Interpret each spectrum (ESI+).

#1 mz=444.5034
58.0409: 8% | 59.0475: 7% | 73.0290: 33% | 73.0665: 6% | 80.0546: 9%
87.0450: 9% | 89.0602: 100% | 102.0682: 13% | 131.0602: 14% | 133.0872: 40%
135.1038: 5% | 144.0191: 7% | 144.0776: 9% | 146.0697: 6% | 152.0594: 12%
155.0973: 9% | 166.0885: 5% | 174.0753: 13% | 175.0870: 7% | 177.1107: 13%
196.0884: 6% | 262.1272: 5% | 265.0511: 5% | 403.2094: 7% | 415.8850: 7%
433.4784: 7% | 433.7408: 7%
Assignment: Not annotated. Eluted at 12.6 min.

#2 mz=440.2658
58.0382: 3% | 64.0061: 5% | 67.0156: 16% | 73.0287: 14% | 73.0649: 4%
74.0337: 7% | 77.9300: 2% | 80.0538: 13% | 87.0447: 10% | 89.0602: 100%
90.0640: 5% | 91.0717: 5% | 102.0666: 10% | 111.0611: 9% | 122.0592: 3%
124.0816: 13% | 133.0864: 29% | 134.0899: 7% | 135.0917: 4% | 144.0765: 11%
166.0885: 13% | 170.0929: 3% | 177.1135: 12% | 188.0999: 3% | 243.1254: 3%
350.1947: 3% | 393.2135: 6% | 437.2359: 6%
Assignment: No annotation. Eluted at 12.6 min.

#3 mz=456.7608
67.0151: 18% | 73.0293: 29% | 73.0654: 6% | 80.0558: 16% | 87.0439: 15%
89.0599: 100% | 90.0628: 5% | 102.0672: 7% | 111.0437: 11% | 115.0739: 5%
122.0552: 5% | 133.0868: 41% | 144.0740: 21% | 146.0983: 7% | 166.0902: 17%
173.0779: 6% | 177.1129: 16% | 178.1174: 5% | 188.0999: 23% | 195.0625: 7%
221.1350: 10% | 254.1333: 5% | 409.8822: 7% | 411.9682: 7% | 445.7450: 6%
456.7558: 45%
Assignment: Unknown. Eluted at 12.6 min.

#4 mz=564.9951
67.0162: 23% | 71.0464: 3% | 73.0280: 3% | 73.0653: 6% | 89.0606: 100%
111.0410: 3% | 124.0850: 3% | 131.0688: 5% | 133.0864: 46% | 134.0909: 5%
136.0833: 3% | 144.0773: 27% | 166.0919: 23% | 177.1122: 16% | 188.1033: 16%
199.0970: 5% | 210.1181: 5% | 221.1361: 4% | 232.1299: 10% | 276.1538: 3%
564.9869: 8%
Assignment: No confident match or formula. Eluted at 12.4 min.

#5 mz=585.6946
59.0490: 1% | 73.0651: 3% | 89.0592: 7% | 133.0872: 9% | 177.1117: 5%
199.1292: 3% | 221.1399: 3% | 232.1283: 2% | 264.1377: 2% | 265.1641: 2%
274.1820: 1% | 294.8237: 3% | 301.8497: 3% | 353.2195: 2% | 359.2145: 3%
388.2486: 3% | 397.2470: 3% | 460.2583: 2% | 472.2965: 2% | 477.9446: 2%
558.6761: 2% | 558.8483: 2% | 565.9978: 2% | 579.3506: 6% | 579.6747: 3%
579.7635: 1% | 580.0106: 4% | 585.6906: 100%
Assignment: Unknown. Eluted at 12.6 min.

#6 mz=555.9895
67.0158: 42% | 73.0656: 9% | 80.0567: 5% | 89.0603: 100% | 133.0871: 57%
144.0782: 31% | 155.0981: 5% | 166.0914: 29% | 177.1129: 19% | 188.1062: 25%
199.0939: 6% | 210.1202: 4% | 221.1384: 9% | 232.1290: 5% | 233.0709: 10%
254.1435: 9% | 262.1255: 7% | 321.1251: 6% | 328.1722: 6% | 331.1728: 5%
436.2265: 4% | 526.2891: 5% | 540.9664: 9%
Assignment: Not annotated. Eluted at 12.4 min.

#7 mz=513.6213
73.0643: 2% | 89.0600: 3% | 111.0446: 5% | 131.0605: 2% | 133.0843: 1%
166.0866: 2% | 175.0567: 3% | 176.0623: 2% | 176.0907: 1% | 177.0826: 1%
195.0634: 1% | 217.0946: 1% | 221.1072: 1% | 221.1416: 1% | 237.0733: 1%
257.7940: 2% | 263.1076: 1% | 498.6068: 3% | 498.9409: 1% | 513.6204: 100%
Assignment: Unknown. Eluted at 12.2 min.

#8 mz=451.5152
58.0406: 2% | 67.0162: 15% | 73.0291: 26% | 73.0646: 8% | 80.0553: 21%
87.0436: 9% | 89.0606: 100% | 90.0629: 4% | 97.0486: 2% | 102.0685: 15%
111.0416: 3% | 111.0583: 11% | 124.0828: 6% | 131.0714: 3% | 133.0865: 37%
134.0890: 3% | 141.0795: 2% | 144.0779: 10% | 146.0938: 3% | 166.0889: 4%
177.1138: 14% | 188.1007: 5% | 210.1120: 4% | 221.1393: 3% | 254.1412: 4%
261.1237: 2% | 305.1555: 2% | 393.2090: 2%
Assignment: No confident match or formula. Eluted at 12.6 min.

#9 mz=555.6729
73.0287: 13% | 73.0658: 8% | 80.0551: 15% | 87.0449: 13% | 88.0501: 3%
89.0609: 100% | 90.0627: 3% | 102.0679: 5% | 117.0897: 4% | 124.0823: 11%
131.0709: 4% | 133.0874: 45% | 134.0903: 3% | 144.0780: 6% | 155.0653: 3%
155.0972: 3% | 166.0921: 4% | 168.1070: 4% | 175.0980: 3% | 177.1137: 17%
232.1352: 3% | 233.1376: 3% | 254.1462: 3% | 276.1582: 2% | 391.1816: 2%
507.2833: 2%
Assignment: No confident match or formula. Eluted at 12.4 min.

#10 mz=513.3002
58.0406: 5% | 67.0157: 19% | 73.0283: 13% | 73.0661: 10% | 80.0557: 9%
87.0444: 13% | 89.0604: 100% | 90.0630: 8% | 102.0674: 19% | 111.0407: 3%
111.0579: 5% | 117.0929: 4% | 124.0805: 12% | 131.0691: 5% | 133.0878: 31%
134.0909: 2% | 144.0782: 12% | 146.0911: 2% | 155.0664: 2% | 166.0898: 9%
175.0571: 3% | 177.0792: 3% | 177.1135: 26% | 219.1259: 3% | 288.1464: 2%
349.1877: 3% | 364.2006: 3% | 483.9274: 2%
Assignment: Not annotated. Eluted at 12.2 min.

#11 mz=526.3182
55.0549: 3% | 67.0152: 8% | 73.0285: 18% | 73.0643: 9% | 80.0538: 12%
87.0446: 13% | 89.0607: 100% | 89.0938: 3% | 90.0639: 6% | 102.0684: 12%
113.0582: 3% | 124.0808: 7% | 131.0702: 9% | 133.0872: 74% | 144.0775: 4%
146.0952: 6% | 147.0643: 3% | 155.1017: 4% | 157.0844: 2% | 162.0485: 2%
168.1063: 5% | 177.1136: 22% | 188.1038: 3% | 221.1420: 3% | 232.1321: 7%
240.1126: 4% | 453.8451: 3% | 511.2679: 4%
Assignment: Unassigned. Eluted at 12.3 min.

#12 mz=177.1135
58.0408: 51% | 71.0481: 12% | 73.0282: 100% C3H5O2+ | 84.9593: 68% | 84.9935: 3%
89.0594: 32% C4H9O2+ (loss of C4H8O2) | 89.0992: 4% | 131.0828: 26%
Assignment: C8H17O4+; most likely C8H16O4 as [M+H]+. No structure assigned. Eluted at 12.3 min.
Chance of each structure for C8H16O4 [M+H]+: Metaldehyde, CC1OC(C)OC(C)OC(C)O1 (49%) | 12-Crown-4, C1COCCOCCOCCO1 (3%) | not listed (48%)

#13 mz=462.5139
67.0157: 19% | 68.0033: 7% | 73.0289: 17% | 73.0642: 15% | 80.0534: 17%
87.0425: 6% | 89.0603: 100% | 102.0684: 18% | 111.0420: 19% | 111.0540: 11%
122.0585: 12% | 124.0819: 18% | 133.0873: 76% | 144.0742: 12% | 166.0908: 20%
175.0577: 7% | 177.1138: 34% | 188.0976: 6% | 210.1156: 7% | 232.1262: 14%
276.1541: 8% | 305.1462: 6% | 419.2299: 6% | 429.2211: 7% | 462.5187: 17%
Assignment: Unassigned. Eluted at 12.6 min.

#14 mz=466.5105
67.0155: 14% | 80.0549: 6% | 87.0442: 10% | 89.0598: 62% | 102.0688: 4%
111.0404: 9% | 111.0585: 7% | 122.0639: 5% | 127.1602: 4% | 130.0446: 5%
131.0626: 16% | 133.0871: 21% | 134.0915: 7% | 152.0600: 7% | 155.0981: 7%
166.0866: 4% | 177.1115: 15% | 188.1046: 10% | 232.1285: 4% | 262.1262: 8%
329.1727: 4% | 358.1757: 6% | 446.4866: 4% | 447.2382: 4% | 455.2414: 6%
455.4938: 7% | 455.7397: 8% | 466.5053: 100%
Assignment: Not annotated. Eluted at 12.6 min.

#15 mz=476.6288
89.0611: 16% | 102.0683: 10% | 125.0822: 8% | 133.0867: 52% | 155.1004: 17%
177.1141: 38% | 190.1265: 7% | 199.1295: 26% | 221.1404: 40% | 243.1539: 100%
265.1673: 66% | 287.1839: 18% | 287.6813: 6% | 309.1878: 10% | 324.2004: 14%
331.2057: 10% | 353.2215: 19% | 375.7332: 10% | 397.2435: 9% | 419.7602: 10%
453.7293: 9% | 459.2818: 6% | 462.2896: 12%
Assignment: Unassigned. Eluted at 12.1 min.

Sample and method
Organism: Mus musculus
Acquired on: 6545 Q-TOF LC/MS
Sample: material: bronchoalveolar lavage fluid; latitude and longitude as deposited: 40.00 N, 83.02 W; health: ARDS (acute respiratory distress syndrome); extract: chloroform-methanol-water (1:3:1); treatment: IL-4 engineered extracellular vesicles
Dataset: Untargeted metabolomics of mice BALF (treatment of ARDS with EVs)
